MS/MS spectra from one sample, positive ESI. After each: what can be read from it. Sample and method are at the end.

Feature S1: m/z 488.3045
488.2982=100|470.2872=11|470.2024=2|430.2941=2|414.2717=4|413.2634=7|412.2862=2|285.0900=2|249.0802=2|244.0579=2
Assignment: Ion formula probably C26H43NNaO6+. This scan alone may not settle the call. Retention 3.3 min.
Candidates for C26H43NO6 [M+Na]+, with the chance of each: glycocholic acid, CC(CCC(=O)NCC(=O)O)C1CCC2C3C(O)CC4CC(O)CCC4(C)C3CC(O)C12C: 8%; CC(CCC(=O)O)C1CCC2C3C(O)CC4CC(OC(=O)CN)CCC4(C)C3CC(O)C12C: 4%; something else: 88%
Assigned peaks: 413.2634: C24H38NaO4+ loss of C2H5NO2; 470.2872: C26H41NNaO5+ loss of H2O; 488.2982: precursor

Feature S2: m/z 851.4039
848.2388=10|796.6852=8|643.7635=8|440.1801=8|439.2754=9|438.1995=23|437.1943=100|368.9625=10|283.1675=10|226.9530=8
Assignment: Ion formula probably C48H60NaO12+. This scan alone may not settle the call. Retention 4.4 min.

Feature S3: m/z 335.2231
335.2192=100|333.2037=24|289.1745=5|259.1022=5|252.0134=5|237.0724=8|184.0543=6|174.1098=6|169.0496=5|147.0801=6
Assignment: Ion formula probably C18H32NaO4+. This scan alone may not settle the call. Retention 5.5 min.

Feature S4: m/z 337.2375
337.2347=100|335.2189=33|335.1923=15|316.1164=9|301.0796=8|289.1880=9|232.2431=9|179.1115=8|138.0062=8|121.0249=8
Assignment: Ion formula probably C18H34NaO4+. This scan alone may not settle the call. Retention 6.5 min.

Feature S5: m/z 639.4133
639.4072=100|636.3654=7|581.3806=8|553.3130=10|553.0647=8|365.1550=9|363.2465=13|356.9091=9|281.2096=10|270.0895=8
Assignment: Ion formula probably C33H60NaO10+. Another ion of the same compound would help confirm this. Retention 6.7 min.

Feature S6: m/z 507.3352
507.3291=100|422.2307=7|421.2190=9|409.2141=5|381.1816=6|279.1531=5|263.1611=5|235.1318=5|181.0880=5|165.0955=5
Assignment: Ion formula probably C27H48NaO7+. Another ion of the same compound would help confirm this. Retention 6.9 min.

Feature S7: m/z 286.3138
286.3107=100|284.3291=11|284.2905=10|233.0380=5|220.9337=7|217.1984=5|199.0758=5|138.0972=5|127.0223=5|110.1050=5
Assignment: Ion formula probably C18H40NO+. This scan alone may not settle the call. Retention 7.0 min.

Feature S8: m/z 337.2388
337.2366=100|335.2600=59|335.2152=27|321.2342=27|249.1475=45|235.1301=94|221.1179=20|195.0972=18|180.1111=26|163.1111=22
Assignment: Ion formula probably C20H33O4+. Retention 7.9 min.

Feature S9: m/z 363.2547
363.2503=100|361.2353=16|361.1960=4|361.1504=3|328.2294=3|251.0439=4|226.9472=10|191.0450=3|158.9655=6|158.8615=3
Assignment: Ion formula probably C20H36NaO4+. This scan alone may not settle the call. Retention 7.9 min.

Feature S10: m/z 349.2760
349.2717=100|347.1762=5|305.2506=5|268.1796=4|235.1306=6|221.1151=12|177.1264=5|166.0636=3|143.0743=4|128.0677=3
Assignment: Ion formula probably C22H37O3+. This scan alone may not settle the call. Retention 8.3 min.

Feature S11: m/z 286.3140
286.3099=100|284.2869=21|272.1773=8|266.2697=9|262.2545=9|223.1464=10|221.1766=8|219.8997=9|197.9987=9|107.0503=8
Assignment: Ion formula probably C18H40NO+. This scan alone may not settle the call. Retention 8.6 min.

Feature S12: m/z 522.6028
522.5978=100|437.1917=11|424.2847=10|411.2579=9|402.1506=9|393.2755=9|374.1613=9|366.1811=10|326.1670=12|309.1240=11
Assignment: Ion formula probably C36H76N+. This scan alone may not settle the call. Retention 9.2 min.

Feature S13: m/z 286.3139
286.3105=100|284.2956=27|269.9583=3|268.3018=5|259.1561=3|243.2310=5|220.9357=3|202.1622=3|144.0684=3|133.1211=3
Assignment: Ion formula C18H40NO+; adduct and structure open. This scan alone may not settle the call. Retention 9.6 min.

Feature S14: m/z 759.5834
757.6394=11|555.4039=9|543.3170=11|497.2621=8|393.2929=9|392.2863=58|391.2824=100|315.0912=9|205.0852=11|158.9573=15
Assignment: Ion formula probably C44H80NaO8+. This scan alone may not settle the call. Retention 10.4 min.
Assigned peaks: 393.2929: C22H42NaO4+; 555.4039: C33H56NaO5+

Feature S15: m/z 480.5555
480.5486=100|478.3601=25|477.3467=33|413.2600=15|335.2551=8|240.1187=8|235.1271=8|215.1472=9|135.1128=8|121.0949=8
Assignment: Ion formula probably C33H70N+. This scan alone may not settle the call. Retention 10.5 min.

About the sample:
Organism or sample type: Cyanobacteria
Mass spectrometer: maXis
Preparation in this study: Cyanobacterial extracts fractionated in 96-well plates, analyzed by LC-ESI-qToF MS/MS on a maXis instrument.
Sample: method: LC-ESI-qToF MS/MS, maXis
Project: Cyanobacteria
MassIVE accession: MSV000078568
